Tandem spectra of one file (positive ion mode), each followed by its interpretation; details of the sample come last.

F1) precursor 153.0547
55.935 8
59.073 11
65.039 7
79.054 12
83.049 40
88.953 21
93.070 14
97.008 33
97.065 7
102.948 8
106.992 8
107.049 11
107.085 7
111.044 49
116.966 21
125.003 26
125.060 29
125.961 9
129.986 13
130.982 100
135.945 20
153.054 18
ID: Ion C8H9O3+, likely [M+H]+ of C8H8O3; structure open. tR 9 s.

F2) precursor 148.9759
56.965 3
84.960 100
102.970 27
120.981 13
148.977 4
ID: Likely inorganic or metal-containing ion. tR 10 s.

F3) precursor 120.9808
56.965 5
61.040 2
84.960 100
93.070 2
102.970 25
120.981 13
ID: Likely inorganic or metal-containing ion. tR 11 s.

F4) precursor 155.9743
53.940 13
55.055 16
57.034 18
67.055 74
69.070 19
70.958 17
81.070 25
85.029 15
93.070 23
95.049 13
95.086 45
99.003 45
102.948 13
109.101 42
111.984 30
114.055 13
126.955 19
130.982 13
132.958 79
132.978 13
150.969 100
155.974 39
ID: Losses from the precursor: CO2 to 111.984. No confident formula. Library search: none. tR 11 s.

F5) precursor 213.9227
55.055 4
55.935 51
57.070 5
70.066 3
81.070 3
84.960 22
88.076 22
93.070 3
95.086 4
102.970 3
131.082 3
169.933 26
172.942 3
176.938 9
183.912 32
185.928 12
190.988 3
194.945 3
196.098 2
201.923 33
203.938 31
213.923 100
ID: Likely inorganic or metal-containing ion. tR 12 s.

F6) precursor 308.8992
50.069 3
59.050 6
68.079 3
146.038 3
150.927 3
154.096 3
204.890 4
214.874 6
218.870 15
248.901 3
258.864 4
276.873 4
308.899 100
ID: Likely inorganic or metal-containing ion. tR 12 s.

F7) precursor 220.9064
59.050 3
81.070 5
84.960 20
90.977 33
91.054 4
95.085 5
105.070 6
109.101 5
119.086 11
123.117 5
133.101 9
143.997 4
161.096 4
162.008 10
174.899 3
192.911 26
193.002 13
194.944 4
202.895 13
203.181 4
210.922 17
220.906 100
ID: Losses from the precursor: H2O to 202.895, CO to 192.911. No confident formula. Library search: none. tR 13 s.

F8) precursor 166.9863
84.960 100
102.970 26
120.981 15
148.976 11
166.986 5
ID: Likely inorganic or metal-containing ion. tR 14 s.

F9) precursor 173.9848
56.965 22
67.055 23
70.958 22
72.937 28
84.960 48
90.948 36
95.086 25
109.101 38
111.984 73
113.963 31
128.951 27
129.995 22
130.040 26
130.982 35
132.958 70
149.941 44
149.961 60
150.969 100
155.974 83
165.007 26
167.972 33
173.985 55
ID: Likely inorganic or metal-containing ion. tR 14 s.

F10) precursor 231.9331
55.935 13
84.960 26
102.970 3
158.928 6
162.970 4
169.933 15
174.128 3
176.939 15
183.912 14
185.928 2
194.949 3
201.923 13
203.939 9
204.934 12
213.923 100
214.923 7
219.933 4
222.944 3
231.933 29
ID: Likely inorganic or metal-containing ion. tR 15 s.

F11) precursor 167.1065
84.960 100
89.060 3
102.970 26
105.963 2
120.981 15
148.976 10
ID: Best ion formula, uncertain: C10H15O2+. Some main peaks are unassigned, so the spectrum may be mixed. tR 17 s.

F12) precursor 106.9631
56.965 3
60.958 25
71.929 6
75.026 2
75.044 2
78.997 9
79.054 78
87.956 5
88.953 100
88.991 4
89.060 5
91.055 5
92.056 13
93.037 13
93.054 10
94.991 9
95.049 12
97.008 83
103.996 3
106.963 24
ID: Losses from the precursor: H2O to 88.953, CH2O2 to 60.958. No confident formula. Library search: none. tR 22 s.

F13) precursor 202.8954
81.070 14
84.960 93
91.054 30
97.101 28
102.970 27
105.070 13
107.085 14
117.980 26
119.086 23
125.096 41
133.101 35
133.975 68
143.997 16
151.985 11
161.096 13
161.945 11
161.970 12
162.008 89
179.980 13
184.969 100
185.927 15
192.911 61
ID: No confident formula. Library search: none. tR 28 s.

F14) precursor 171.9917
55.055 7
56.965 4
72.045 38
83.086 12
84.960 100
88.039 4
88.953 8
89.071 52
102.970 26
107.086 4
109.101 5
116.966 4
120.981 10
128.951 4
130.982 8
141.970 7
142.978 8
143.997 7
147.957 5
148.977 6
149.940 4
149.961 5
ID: No confident formula. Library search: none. tR 30 s.

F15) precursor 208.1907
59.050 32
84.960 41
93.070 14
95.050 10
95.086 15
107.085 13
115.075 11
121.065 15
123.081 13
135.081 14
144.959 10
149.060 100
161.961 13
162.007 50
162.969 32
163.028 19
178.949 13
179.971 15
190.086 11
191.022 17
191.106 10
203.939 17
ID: Best ion formula, uncertain: C10H26NO3+. This spectrum alone may not be enough to confirm it. Some main peaks are unassigned, so the spectrum may be mixed. tR 31 s.

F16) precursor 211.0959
57.071 9 C4H9+
67.055 9 C5H7+
80.948 12
81.070 13 C6H9+
83.086 12 C6H11+
84.960 65
87.044 39 C4H7O2+
89.060 45 C4H9O2+
93.070 10 C7H9+
95.086 42 C7H11+
99.044 12 C5H7O2+
105.034 60 C7H5O+
109.101 25 C8H13+
113.964 9
133.086 12
133.101 11 C10H13+ (loss of CH2O4)
135.117 12
149.059 100 C9H9O2+ (loss of C2H6O2)
165.007 24
165.092 9 C10H13O2+ (loss of CH2O2)
193.002 29
195.123 29
ID: Ion C11H15O4+, likely [M+H]+ of C11H14O4; structure open. tR 46 s.
Possible structures for C11H14O4 [M+H]+ (probability): 0.38 2-(2-Hydroxyethoxy)ethyl benzoate, O=C(OCCOCCO)c1ccccc1; 0.62 something else

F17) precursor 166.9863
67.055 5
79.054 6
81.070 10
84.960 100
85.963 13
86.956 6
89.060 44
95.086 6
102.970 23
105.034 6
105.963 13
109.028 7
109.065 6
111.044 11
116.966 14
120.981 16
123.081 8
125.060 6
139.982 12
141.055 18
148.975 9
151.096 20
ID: Likely inorganic or metal-containing ion. This scan alone may not settle the call. tR 47 s.

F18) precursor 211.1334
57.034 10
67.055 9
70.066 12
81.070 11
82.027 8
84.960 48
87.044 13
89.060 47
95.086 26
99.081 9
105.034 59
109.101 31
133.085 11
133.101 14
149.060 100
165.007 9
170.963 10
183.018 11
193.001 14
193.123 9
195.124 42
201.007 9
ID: Losses from the precursor: C6H6 to 133.085. Low-mass fragments fit 133.101 C10H13+, 109.101 C8H13+, 99.081 C6H11O+, 95.086 C7H11+, 89.060 C4H9O2+, 87.044 C4H7O2+, 81.070 C6H9+, 67.055 C5H7+, 57.034 C3H5O+. Possible markers: 89.060 (polyethylene glycol unit). No confident formula. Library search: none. tR 48 s.

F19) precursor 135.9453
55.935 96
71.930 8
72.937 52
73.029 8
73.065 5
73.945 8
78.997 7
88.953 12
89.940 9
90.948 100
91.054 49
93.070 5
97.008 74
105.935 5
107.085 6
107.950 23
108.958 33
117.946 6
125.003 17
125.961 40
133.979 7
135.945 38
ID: Likely inorganic or metal-containing ion. tR 59 s.

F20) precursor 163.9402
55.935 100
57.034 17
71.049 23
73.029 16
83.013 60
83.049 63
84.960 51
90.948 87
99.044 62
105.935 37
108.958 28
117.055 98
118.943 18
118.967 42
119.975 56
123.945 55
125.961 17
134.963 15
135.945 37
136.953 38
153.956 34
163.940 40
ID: Likely iron adduct ion: FeC2H4O5+. tR 60 s.

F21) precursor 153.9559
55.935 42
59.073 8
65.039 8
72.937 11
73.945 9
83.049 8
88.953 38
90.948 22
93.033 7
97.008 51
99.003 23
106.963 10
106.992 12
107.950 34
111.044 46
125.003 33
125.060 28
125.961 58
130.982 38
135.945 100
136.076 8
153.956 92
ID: Losses from the precursor: H2O to 135.945, CO to 125.961, CH2O2 to 107.950. No confident formula. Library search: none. tR 62 s.

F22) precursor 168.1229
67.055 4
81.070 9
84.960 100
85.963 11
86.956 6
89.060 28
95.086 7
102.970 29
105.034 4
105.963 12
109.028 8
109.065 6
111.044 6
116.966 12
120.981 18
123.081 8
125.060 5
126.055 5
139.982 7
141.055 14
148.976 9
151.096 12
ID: Ion C6H18NO4+, likely [M+NH4]+ of C6H14O4; structure open. Some main peaks are unassigned, so the spectrum may be mixed. tR 62 s.
